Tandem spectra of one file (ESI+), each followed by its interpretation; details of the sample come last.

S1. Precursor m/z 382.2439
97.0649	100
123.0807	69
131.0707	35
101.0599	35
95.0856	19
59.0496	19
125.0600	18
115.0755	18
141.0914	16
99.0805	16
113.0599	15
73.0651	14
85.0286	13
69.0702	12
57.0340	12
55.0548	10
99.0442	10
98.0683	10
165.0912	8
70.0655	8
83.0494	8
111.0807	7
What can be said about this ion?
Ion C17H36NO8+, likely [M+NH4]+ of C17H32O8; structure open. (p = 0.80). Retention time: 2.0 min.
Peaks:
  165.0912 C10H13O2+
  141.0914 C8H13O2+
  131.0707 C6H11O3+
  125.0600 C7H9O2+
  115.0755 C6H11O2+
  113.0599 C6H9O2+
  111.0807 C7H11O+
  101.0599 C5H9O2+
  99.0805 C6H11O+
  99.0442 C5H7O2+
  97.0649 C6H9O+
  95.0856 C7H11+
  85.0286 C4H5O2+
  83.0494 C5H7O+
  73.0651 C4H9O+
  69.0702 C5H9+
  59.0496 C3H7O+
  57.0340 C3H5O+
  55.0548 C4H7+

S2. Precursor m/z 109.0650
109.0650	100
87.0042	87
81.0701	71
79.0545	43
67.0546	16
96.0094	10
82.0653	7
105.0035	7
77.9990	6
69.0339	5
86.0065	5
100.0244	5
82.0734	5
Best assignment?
Composition C7H9O+; not identified further. A better scan would help confirm this. (p = 0.98). Retention time: 2.3 min.
Structure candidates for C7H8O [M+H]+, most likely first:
  0.06 Benzyl alcohol, OCc1ccccc1
  0.04 2-propenylfuran, CC=Cc1ccco1
  0.90 none of these
Peaks:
  109.0650 C7H9O+ precursor
  81.0701 C6H9+ loss of CO
  79.0545 C6H7+ loss of CH2O
  69.0339 C4H5O+ loss of C3H4
  67.0546 C5H7+ loss of C2H2O

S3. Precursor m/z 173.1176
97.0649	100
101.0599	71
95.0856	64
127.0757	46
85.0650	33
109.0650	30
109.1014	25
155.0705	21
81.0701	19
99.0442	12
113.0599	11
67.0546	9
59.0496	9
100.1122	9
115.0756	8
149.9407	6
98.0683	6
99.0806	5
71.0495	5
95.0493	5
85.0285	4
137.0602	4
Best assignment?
Ion C9H17O3+, likely [M+H]+ of C9H16O3; structure open. (p = 0.87). Retention time: 2.1 min.
Peaks:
  127.0757 C7H11O2+ loss of C2H6O
  115.0756 C6H11O2+ loss of C3H6O
  113.0599 C6H9O2+ loss of C3H8O
  109.1014 C8H13+ loss of CH2O2 + H2O
  109.0650 C7H9O+ loss of C2H8O2
  101.0599 C5H9O2+ loss of C4H8O
  99.0806 C6H11O+ loss of C3H6O2
  99.0442 C5H7O2+ loss of C4H10O
  97.0649 C6H9O+ loss of C3H8O2
  95.0856 C7H11+ loss of C2H6O3
  95.0493 C6H7O+ loss of C3H10O2
  85.0650 C5H9O+ loss of C4H8O2
  85.0285 C4H5O2+ loss of C5H12O
  81.0701 C6H9+ loss of C3H8O3
  71.0495 C4H7O+
  67.0546 C5H7+
  59.0496 C3H7O+

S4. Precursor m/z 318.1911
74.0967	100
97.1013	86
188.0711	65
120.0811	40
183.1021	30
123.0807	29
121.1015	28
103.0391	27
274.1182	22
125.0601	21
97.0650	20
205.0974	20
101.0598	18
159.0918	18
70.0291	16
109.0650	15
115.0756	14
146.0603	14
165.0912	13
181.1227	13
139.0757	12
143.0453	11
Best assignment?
Best ion formula, uncertain: C15H28NO6+. A better scan would help confirm this. (p = 0.74). Retention time: 2.2 min.
Peaks:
  183.1021 C10H15O3+
  181.1227 C11H17O2+
  165.0912 C10H13O2+
  146.0603 C9H8NO+
  139.0757 C8H11O2+
  125.0601 C7H9O2+
  120.0811 C8H10N+
  115.0756 C6H11O2+
  109.0650 C7H9O+
  103.0391 C4H7O3+
  101.0598 C5H9O2+
  97.1013 C7H13+
  97.0650 C6H9O+
  74.0967 C4H12N+
  70.0291 C3H4NO+

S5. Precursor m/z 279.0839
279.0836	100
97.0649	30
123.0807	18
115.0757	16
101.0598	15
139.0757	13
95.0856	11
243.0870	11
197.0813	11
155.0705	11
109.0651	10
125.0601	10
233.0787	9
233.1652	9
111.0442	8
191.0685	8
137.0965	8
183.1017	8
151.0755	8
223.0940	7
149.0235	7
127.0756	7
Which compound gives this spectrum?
Best ion formula, uncertain: C12H16NaO6+. A better scan would help confirm this. (p = 0.74). Retention time: 2.1 min.
Peaks:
  279.0836 C12H16NaO6+ precursor
  243.0870 C11H15O6+ loss of CHNa
  233.0787 C11H14NaO4+ loss of CH2O2
  223.0940 C10H16NaO4+ loss of C2O2
  197.0813 C10H13O4+ loss of C2H3NaO2
  191.0685 C9H12NaO3+ loss of C3H4O3
  183.1017 C10H15O3+ loss of C2HNaO3
  155.0705 C8H11O3+
  151.0755 C9H11O2+
  149.0235 C8H5O3+
  139.0757 C8H11O2+
  127.0756 C7H11O2+
  125.0601 C7H9O2+
  115.0757 C6H11O2+
  111.0442 C6H7O2+
  109.0651 C7H9O+
  101.0598 C5H9O2+
  97.0649 C6H9O+
  95.0856 C7H11+

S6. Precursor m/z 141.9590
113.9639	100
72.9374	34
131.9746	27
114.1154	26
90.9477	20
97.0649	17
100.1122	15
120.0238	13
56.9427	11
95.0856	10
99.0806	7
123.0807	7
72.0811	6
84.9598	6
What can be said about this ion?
Reads as inorganic or metal-containing ion. (p = 0.80). Retention time: 2.0 min.

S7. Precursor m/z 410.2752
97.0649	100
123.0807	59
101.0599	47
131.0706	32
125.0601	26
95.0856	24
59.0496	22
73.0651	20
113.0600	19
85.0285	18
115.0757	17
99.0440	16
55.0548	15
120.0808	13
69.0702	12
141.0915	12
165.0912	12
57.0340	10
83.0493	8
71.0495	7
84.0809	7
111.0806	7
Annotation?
Ion C19H40NO8+, likely [M+NH4]+ of C19H36O8; structure open. (p = 0.80). Retention time: 2.0 min.
Peaks:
  165.0912 C10H13O2+
  141.0915 C8H13O2+
  131.0706 C6H11O3+
  125.0601 C7H9O2+
  115.0757 C6H11O2+
  113.0600 C6H9O2+
  111.0806 C7H11O+
  101.0599 C5H9O2+
  99.0440 C5H7O2+
  97.0649 C6H9O+
  95.0856 C7H11+
  85.0285 C4H5O2+
  83.0493 C5H7O+
  73.0651 C4H9O+
  71.0495 C4H7O+
  69.0702 C5H9+
  59.0496 C3H7O+
  57.0340 C3H5O+
  55.0548 C4H7+

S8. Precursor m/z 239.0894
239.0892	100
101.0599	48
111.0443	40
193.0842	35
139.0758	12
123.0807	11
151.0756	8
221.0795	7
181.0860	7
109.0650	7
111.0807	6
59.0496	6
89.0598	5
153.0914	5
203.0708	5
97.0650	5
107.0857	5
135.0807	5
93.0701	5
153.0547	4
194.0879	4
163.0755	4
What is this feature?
Best ion formula, uncertain: C10H16NaO5+. A better scan would help confirm this. (p = 0.73). Retention time: 2.2 min.
Peaks:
  239.0892 C10H16NaO5+ precursor
  221.0795 C10H14NaO4+ loss of H2O
  193.0842 C9H14NaO3+ loss of CH2O2
  181.0860 C10H13O3+ loss of H3NaO2
  163.0755 C10H11O2+ loss of H5NaO3
  153.0914 C9H13O2+ loss of CH3NaO3
  153.0547 C8H9O3+ loss of C2H7NaO2
  151.0756 C9H11O2+ loss of CH5NaO3
  139.0758 C8H11O2+
  135.0807 C9H11O+
  111.0807 C7H11O+
  111.0443 C6H7O2+
  109.0650 C7H9O+
  107.0857 C8H11+
  101.0599 C5H9O2+
  97.0650 C6H9O+
  93.0701 C7H9+
  89.0598 C4H9O2+
  59.0496 C3H7O+

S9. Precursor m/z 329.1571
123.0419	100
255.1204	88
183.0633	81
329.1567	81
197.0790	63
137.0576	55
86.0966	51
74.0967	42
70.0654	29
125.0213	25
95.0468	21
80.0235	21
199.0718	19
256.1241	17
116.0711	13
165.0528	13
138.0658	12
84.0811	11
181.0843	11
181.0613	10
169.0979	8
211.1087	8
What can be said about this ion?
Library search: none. No formula scored well. Small ions: 138.0658 C6H8N3O+, 116.0711 C5H10NO2+, 86.0966 C5H12N+, 84.0811 C5H10N+, 74.0967 C4H12N+, 70.0654 C4H8N+. Retention time: 2.0 min.

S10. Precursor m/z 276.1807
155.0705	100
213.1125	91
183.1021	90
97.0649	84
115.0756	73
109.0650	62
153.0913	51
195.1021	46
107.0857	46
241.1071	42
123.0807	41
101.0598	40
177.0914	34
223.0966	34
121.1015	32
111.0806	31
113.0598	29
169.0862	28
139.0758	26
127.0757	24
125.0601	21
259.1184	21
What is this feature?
Ion C13H26NO5+, likely [M+NH4]+ of C13H22O5; structure open. (p = 0.81). Retention time: 2.2 min.
Peaks:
  213.1125 C11H17O4+ loss of C2H9NO
  195.1021 C11H15O3+ loss of C2H11NO2
  183.1021 C10H15O3+ loss of C3H11NO2
  177.0914 C11H13O2+ loss of C2H13NO3
  139.0758 C8H11O2+
  127.0757 C7H11O2+
  125.0601 C7H9O2+
  115.0756 C6H11O2+
  113.0598 C6H9O2+
  111.0806 C7H11O+
  109.0650 C7H9O+
  107.0857 C8H11+
  101.0598 C5H9O2+
  97.0649 C6H9O+

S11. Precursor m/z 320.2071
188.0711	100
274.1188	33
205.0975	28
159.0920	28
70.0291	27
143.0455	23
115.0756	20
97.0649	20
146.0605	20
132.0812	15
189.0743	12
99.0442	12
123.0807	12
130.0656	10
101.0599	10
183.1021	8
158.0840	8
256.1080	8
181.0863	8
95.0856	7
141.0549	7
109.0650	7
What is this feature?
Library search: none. No formula scored well. Small ions: 159.0920 C10H11N2+, 115.0756 C6H11O2+, 109.0650 C7H9O+, 101.0599 C5H9O2+, 99.0442 C5H7O2+, 97.0649 C6H9O+, 95.0856 C7H11+, 70.0291 C3H4NO+. Retention time: 2.1 min.

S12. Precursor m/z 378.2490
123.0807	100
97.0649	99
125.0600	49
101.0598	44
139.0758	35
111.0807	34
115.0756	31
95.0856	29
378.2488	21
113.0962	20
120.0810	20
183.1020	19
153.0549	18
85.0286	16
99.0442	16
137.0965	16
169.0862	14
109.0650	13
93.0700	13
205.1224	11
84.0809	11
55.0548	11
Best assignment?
Ion C18H36NO7+, likely [M+NH4]+ of C18H32O7; structure open. (p = 0.87). Retention time: 2.3 min.
Structure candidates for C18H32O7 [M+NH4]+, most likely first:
  0.05 CC1(C)OCC(C2OC(C)(C)OC2CC2OOC(C)(C)C(C)(C)O2)O1
  0.05 CC1(C)OCC(C2OC(C)(C)OC2C2OC(C)(C)OC2CCCO)O1
  0.90 none of these
Peaks:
  378.2488 C18H36NO7+ precursor
  205.1224 C13H17O2+
  183.1020 C10H15O3+
  169.0862 C9H13O3+
  153.0549 C8H9O3+
  139.0758 C8H11O2+
  125.0600 C7H9O2+
  115.0756 C6H11O2+
  113.0962 C7H13O+
  111.0807 C7H11O+
  109.0650 C7H9O+
  101.0598 C5H9O2+
  99.0442 C5H7O2+
  97.0649 C6H9O+
  95.0856 C7H11+
  93.0700 C7H9+
  85.0286 C4H5O2+
  55.0548 C4H7+

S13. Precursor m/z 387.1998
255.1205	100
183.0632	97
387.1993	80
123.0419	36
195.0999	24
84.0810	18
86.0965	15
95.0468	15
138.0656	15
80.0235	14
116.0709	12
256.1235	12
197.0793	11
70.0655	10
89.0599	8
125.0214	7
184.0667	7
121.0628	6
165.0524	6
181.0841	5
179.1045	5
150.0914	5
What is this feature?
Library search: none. No formula scored well. Small ions: 150.0914 C9H12NO+, 116.0709 C5H10NO2+, 89.0599 C4H9O2+, 86.0965 C5H12N+, 84.0810 C5H10N+, 70.0655 C4H8N+. Retention time: 2.0 min.

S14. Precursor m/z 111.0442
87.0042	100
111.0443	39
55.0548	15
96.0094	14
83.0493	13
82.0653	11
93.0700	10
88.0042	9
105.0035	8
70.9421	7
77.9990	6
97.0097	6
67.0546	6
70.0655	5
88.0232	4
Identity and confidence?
Ion C6H7O2+, likely [M+H]+ of C6H6O2; structure open. Retention time: 2.1 min.

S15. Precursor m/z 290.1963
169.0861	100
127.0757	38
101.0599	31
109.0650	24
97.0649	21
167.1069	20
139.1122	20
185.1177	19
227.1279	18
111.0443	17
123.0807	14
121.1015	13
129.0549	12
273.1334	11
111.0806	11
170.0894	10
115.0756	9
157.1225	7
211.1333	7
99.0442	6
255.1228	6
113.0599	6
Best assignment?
Best ion formula, uncertain: C14H28NO5+. (p = 0.55). Retention time: 2.3 min.
Peaks:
  227.1279 C12H19O4+ loss of C2H9NO
  211.1333 C12H19O3+ loss of C2H9NO2
  185.1177 C10H17O3+
  157.1225 C9H17O2+
  139.1122 C9H15O+
  129.0549 C6H9O3+
  127.0757 C7H11O2+
  115.0756 C6H11O2+
  113.0599 C6H9O2+
  111.0806 C7H11O+
  111.0443 C6H7O2+
  109.0650 C7H9O+
  101.0599 C5H9O2+
  99.0442 C5H7O2+
  97.0649 C6H9O+

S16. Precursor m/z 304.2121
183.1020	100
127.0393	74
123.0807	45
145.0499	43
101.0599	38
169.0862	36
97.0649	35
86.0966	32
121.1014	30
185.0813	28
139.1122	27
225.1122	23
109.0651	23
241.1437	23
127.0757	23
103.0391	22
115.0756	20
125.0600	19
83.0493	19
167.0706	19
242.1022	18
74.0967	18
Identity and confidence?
Best ion formula, uncertain: C15H30NO5+. This ion alone may not settle the call. (p = 0.88). Retention time: 2.1 min.
Peaks:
  241.1437 C13H21O4+ loss of C2H9NO
  167.0706 C9H11O3+
  145.0499 C6H9O4+
  139.1122 C9H15O+
  127.0757 C7H11O2+
  127.0393 C6H7O3+
  125.0600 C7H9O2+
  115.0756 C6H11O2+
  109.0651 C7H9O+
  103.0391 C4H7O3+
  101.0599 C5H9O2+
  97.0649 C6H9O+
  86.0966 C5H12N+
  83.0493 C5H7O+
  74.0967 C4H12N+

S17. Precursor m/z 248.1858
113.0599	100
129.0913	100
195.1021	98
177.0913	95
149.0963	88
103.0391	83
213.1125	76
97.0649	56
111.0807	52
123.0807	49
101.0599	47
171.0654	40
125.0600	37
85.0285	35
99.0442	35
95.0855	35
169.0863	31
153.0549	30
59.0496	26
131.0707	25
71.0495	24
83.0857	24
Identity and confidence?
Best ion formula, uncertain: C12H26NO4+. This spectrum alone may not be enough to confirm it. (p = 0.64). Retention time: 2.1 min.
Peaks:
  149.0963 C10H13O+ loss of C2H13NO3
  131.0707 C6H11O3+
  129.0913 C7H13O2+
  125.0600 C7H9O2+
  113.0599 C6H9O2+
  111.0807 C7H11O+
  103.0391 C4H7O3+
  101.0599 C5H9O2+
  99.0442 C5H7O2+
  97.0649 C6H9O+
  95.0855 C7H11+
  85.0285 C4H5O2+
  83.0857 C6H11+
  71.0495 C4H7O+
  59.0496 C3H7O+

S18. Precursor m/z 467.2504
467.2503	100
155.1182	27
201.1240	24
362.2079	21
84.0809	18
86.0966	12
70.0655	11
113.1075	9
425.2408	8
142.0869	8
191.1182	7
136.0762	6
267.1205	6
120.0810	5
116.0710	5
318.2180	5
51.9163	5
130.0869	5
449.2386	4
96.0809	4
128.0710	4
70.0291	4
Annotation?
Ion C22H35N4O7+, likely [M+H]+ of C22H34N4O7; structure open. (p = 0.75). Retention time: 2.2 min.
Peaks:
  467.2503 C22H35N4O7+ precursor
  449.2386 C22H33N4O6+ loss of H2O
  425.2408 C20H33N4O6+ loss of C2H2O
  362.2079 C19H28N3O4+
  318.2180 C18H28N3O2+
  201.1240 C9H17N2O3+
  191.1182 C11H15N2O+
  155.1182 C8H15N2O+
  142.0869 C7H12NO2+
  136.0762 C8H10NO+
  130.0869 C6H12NO2+
  128.0710 C6H10NO2+
  120.0810 C8H10N+
  116.0710 C5H10NO2+
  113.1075 C6H13N2+
  96.0809 C6H10N+
  86.0966 C5H12N+
  84.0809 C5H10N+
  70.0655 C4H8N+
  70.0291 C3H4NO+

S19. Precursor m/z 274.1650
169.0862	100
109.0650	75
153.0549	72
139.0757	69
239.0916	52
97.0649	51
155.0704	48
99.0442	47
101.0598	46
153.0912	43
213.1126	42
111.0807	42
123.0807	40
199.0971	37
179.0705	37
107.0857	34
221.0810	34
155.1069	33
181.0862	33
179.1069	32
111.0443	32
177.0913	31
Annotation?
Best ion formula, uncertain: C13H24NO5+. (p = 0.88). Retention time: 2.2 min.
Peaks:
  213.1126 C11H17O4+ loss of C2H7NO
  199.0971 C10H15O4+ loss of C3H9NO
  181.0862 C10H13O3+ loss of C3H11NO2
  179.1069 C11H15O2+ loss of C2H9NO3
  179.0705 C10H11O3+ loss of C3H13NO2
  177.0913 C11H13O2+ loss of C2H11NO3
  169.0862 C9H13O3+
  155.1069 C9H15O2+
  155.0704 C8H11O3+
  153.0912 C9H13O2+
  139.0757 C8H11O2+
  111.0807 C7H11O+
  111.0443 C6H7O2+
  109.0650 C7H9O+
  107.0857 C8H11+
  101.0598 C5H9O2+
  99.0442 C5H7O2+
  97.0649 C6H9O+

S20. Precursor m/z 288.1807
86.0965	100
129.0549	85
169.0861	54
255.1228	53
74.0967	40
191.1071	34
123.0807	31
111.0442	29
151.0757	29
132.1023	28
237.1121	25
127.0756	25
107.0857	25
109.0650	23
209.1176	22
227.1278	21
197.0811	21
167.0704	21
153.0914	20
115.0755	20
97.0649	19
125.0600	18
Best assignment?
Ion C14H26NO5+, likely [M+H]+ of C14H25NO5; structure open. (p = 0.84). Retention time: 2.1 min.
Peaks:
  227.1278 C12H19O4+ loss of C2H7NO
  209.1176 C12H17O3+ loss of C2H9NO2
  191.1071 C12H15O2+ loss of C2H11NO3
  169.0861 C9H13O3+
  153.0914 C9H13O2+
  151.0757 C9H11O2+
  132.1023 C6H14NO2+
  129.0549 C6H9O3+
  127.0756 C7H11O2+
  125.0600 C7H9O2+
  115.0755 C6H11O2+
  111.0442 C6H7O2+
  109.0650 C7H9O+
  107.0857 C8H11+
  97.0649 C6H9O+
  86.0965 C5H12N+
  74.0967 C4H12N+

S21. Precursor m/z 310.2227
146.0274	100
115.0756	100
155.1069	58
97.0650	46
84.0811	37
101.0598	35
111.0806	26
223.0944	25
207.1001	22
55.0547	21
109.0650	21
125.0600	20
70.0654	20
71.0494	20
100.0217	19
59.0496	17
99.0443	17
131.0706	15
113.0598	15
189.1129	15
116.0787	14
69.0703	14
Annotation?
Best ion formula, uncertain: C14H32NO6+. (p = 0.79). Retention time: 2.1 min.
Peaks:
  155.1069 C9H15O2+
  131.0706 C6H11O3+
  125.0600 C7H9O2+
  115.0756 C6H11O2+
  113.0598 C6H9O2+
  111.0806 C7H11O+
  109.0650 C7H9O+
  101.0598 C5H9O2+
  99.0443 C5H7O2+
  97.0650 C6H9O+
  71.0494 C4H7O+
  69.0703 C5H9+
  59.0496 C3H7O+
  55.0547 C4H7+

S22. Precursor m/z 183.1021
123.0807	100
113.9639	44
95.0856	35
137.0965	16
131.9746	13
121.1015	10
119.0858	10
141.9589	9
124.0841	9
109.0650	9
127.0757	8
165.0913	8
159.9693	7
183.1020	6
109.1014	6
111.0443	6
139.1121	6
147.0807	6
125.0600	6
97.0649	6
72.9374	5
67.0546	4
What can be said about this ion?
Ion C10H15O3+, likely [M+H]+ of C10H14O3; structure open. (p = 0.78). Retention time: 2.1 min.
Peaks:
  183.1020 C10H15O3+ precursor
  165.0913 C10H13O2+ loss of H2O
  147.0807 C10H11O+ loss of 2 H2O
  139.1121 C9H15O+ loss of CO2
  127.0757 C7H11O2+ loss of C3H4O
  125.0600 C7H9O2+ loss of C3H6O
  119.0858 C9H11+ loss of CH2O2 + H2O
  111.0443 C6H7O2+ loss of C4H8O
  109.1014 C8H13+ loss of C2H2O3
  109.0650 C7H9O+ loss of C3H6O2
  97.0649 C6H9O+ loss of C4H6O2
  95.0856 C7H11+ loss of C3H4O3
  67.0546 C5H7+

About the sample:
Organism: Mus musculus
Instrument: Q Exactive
Material: feces
Treatment: mono-colonized with Bacteroides uniformis
Dataset: Mono-Colonized GF Reporter Mice
Repository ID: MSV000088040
